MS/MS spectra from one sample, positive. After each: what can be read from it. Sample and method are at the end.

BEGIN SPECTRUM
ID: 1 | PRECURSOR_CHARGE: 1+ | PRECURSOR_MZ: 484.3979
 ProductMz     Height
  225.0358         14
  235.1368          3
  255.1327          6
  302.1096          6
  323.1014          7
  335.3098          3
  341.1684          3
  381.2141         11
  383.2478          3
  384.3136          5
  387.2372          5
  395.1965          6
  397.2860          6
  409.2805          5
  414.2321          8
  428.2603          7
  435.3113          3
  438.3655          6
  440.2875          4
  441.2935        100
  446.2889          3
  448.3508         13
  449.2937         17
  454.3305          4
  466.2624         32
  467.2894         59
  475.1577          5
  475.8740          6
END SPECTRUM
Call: Best ion formula, uncertain: C28H54NO5+. This scan alone may not settle the call. Much of the strong signal is not assigned to this ion. Retention time: 993 s.

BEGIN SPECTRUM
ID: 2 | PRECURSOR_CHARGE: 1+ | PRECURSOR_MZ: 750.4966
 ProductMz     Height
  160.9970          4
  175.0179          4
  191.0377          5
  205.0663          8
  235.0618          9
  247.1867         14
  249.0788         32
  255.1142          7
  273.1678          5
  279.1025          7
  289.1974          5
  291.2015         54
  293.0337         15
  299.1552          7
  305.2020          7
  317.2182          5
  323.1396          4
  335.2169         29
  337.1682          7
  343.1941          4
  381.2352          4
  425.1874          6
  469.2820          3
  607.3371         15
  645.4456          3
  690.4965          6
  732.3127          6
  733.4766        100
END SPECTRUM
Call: Composition C38H72NO13+; not identified further. This scan alone may not settle the call. Retention time: 978 s.

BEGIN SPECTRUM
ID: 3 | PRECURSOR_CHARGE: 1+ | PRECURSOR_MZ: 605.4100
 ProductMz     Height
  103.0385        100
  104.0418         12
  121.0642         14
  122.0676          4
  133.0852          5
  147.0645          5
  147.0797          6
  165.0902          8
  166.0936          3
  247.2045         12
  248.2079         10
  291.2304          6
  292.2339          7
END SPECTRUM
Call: Small ions: 133.0852 C6H13O3+, 121.0642 C8H9O+, 103.0385 C4H7O3+. Formula candidates: C32H58N2NaO7+ (93% of fragment height). Retention time: 979 s.

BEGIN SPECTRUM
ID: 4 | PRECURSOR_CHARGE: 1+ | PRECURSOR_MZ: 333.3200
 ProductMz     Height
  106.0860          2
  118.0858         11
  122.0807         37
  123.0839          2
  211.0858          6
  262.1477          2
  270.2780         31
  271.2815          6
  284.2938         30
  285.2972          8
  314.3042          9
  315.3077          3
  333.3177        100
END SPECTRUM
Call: Small ions: 122.0807 C4H12NO3+, 118.0858 C5H12NO2+, 106.0860 C4H12NO2+. Retention time: 959 s.

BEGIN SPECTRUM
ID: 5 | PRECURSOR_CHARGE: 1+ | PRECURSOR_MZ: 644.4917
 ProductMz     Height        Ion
   97.1007          5   C7H13+
  117.0905         15 C6H13O2+
  131.0695          5 C6H11O3+
  133.0853        100 C6H13O3+
  177.1112         24 C8H17O4+
  221.1369          3
END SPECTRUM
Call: [M+NH4]+ of C32H66O11; a weak lead is CCCCCCCCCCCCOCCOCCOCCOCCOCCOCCOCCOCCOCCOCCO or something close to it. Likely class: Organooxygen compounds. Retention time: 982 s.
Candidates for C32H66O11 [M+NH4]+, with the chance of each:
CCCCCCCCCCCCOCCOCCOCCOCCOCCOCCOCCOCCOCCOCCO, p=0.70
something else, p=0.30

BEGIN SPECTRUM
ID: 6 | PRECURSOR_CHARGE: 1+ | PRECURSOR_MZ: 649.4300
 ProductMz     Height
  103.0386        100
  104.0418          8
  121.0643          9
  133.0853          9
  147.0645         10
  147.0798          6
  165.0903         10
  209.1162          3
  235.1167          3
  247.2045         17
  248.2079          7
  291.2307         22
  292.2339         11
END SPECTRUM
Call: Small ions: 133.0853 C6H13O3+, 121.0643 C8H9O+, 103.0386 C4H7O3+. Retention time: 963 s.

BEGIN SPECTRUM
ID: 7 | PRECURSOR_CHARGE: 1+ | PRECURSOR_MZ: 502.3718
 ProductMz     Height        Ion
   93.0696          4    C7H9+
  119.0851          4
  121.0642         54   C8H9O+
  133.0853        100
  135.0798          5  C9H11O+
  147.0797         15 C10H11O+
  149.0952         11 C10H13O+
  163.1108          5 C11H15O+
  165.0902         74 C10H13O2+
  177.1113         24
  191.1057          4
  203.1782          5  C15H23+
  209.1162         30 C12H17O3+
  247.2044         39 C17H27O+
  271.1528          7 C14H23O5+
  291.2305         73
  315.1792          7 C16H27O6+
  335.2563          4
  359.2046         35 C18H31O7+
  361.2716         21
  485.3470          4 C27H49O7+ (loss of NH3)
END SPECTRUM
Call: [M+NH4]+ of C27H48O7; a weak lead is CCCCCCCCCc1ccc(OCCOCCOCCOCCOCCOCCO)cc1 or something close to it. Likely class: Benzene and substituted derivatives. Retention time: 968 s.
Candidates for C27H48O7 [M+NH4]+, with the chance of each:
CCCCCCCCCc1ccc(OCCOCCOCCOCCOCCOCCO)cc1, p=0.37
CCCCCCC(C)(C)c1ccc(OCCOCCOCCOCCOCCOCCO)cc1, p=0.29
CCC(C)CCC(CC)c1ccc(OCCOCCOCCOCCOCCOCCO)cc1, p=0.04
something else, p=0.30

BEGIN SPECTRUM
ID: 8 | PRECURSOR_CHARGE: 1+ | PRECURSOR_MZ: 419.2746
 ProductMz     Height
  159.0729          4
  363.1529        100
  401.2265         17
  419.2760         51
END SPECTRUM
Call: Composition C23H40NaO5+; not identified further. This ion alone may not settle the call. Much of the strong signal is not assigned to this ion. Retention time: 984 s.

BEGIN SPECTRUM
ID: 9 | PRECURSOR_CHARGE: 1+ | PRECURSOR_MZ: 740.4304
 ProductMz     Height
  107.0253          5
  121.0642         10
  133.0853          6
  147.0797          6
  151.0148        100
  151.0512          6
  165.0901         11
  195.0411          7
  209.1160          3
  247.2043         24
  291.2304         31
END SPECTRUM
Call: Small ions: 133.0853 C6H13O3+, 121.0642 C8H9O+. Formula candidates: C35H67NO13P+ (100% of fragment height); C40H63NNaO10+ (96% of fragment height). Retention time: 980 s.

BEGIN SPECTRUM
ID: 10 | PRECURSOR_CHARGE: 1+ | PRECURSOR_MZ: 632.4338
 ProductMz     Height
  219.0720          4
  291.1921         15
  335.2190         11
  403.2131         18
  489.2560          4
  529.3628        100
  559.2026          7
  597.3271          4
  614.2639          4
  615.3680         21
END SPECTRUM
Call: Best ion formula, uncertain: C33H62NO10+. This scan alone may not settle the call. Retention time: 965 s.

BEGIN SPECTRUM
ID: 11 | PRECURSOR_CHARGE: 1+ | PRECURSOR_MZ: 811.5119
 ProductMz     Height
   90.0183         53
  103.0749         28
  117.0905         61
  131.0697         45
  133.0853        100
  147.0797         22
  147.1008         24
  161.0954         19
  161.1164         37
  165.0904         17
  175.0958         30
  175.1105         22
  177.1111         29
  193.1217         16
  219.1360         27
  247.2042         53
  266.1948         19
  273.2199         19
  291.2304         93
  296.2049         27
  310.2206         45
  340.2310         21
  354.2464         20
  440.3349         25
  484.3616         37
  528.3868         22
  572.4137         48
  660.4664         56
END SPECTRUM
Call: Small ions: 147.1008 C7H15O3+, 133.0853 C6H13O3+, 131.0697 C6H11O3+, 117.0905 C6H13O2+, 103.0749 C5H11O2+. Retention time: 957 s.

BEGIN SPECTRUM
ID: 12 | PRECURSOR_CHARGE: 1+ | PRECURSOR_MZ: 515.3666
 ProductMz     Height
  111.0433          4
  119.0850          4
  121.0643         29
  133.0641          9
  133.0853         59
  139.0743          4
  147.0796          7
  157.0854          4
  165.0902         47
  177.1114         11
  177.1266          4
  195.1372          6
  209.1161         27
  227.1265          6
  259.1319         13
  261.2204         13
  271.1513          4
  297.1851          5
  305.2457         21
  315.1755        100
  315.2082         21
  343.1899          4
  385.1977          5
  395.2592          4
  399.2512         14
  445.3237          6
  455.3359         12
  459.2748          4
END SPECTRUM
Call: Small ions: 133.0853 C6H13O3+, 121.0643 C8H9O+. Retention time: 987 s.

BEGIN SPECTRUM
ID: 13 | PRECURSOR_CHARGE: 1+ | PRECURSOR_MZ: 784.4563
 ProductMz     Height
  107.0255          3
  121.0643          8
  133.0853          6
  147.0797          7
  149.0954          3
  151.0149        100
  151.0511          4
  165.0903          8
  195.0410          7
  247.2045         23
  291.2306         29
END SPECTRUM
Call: Small ions: 133.0853 C6H13O3+, 121.0643 C8H9O+. Retention time: 970 s.

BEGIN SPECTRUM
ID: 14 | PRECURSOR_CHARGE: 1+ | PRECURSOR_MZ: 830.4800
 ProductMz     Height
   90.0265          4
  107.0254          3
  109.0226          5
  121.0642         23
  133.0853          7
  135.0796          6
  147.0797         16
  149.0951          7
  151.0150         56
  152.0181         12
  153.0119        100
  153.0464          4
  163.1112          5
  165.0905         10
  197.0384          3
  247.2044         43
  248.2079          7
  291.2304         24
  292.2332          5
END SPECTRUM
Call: Small ions: 163.1112 C11H15O+, 133.0853 C6H13O3+, 121.0642 C8H9O+. Retention time: 958 s.

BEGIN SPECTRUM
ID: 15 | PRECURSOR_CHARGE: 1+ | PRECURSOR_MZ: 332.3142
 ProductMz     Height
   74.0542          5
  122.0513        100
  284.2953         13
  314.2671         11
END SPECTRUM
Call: Composition C19H42NO3+; not identified further. This scan alone may not settle the call. Much of the strong signal is not assigned to this ion. Retention time: 974 s.

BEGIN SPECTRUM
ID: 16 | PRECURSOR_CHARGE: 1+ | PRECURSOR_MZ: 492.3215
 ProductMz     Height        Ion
  337.3106          4
  421.3496         10
  422.3382          8
  435.2443          3
  436.2614         22 C24H39NO4P+ (loss of C4H8)
  474.3529         15
  475.3209        100 C28H46NO3P+•
  483.8948         53
END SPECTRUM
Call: Best ion formula, uncertain: C28H47NO4P+. This ion alone may not settle the call. Retention time: 984 s.

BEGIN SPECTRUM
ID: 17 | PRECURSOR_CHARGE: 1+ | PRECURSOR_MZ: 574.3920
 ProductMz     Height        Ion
   90.9762          5
   93.0695          6    C7H9+
  117.0540          6  C5H9O3+
  119.0489          3
  121.0641         91   C8H9O+
  133.0852         72 C6H13O3+
  135.0797          7  C9H11O+
  147.0795         34 C10H11O+
  149.0952         12 C10H13O+
  163.1109          9 C11H15O+
  165.0901         64 C10H13O2+
  167.9789         26
  176.9914          7
  177.1113         10 C8H17O4+
  177.1265          3
  184.0723         12 C9H12O4+•
  185.0760          4
  185.9897          5
  191.1056          3
  205.1064          4
  209.1161         18 C12H17O3+
  226.0200          4
  247.2043        100 C17H27O+
  291.2303         83 C19H31O2+
  463.2197         58
  485.2010         15
  528.2427         24
END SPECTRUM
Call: [M+NH4]+ of C30H52O9; best candidate, uncertain: CCCCCCCCCc1ccc(OCCOCCOCCOCCOCCOCCOCCC(=O)O)cc1. Retention time: 964 s.
Candidates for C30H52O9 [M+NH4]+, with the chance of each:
CCCCCCCCCc1ccc(OCCOCCOCCOCCOCCOCCOCCC(=O)O)cc1, p=0.56
CCCCCCCCCc1ccc(OCCOCCOCCOCCOCCOCCOCC(=O)OC)cc1, p=0.04
something else, p=0.40

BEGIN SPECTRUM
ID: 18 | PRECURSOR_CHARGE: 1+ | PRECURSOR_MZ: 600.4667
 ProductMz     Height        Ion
   97.1007          6   C7H13+
  111.1164          4
  117.0905         11 C6H13O2+
  131.0698          3
  133.0853        100 C6H13O3+
  177.1114         25 C8H17O4+
  184.0723          3
  257.2455          4 C16H33O2+
  489.2348         10
  554.2581          6
END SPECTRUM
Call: [M+NH4]+ of C30H62O10; probably Polidocanol, CCCCCCCCCCCCOCCOCCOCCOCCOCCOCCOCCOCCOCCO or a near isomer. Likely class: Organooxygen compounds. Retention time: 992 s.
Candidates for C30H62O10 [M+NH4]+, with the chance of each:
Polidocanol, CCCCCCCCCCCCOCCOCCOCCOCCOCCOCCOCCOCCOCCO, p=0.89
something else, p=0.11

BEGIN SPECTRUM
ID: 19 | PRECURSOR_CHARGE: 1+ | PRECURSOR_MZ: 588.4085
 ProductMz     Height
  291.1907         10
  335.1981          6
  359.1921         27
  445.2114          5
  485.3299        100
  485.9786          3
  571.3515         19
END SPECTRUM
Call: Best ion formula, uncertain: C31H58NO9+. This scan alone may not settle the call. Retention time: 981 s.

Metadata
Organism: Homo sapiens
Mass spectrometer: LTQ Orbitrap Velos
Preparation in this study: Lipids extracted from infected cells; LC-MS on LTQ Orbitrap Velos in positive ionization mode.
Treatment: icSARS-CoV infection
Strain: 2B4
Dose: MOI 5
Time: 0 h post-infection
Material: cells
Method: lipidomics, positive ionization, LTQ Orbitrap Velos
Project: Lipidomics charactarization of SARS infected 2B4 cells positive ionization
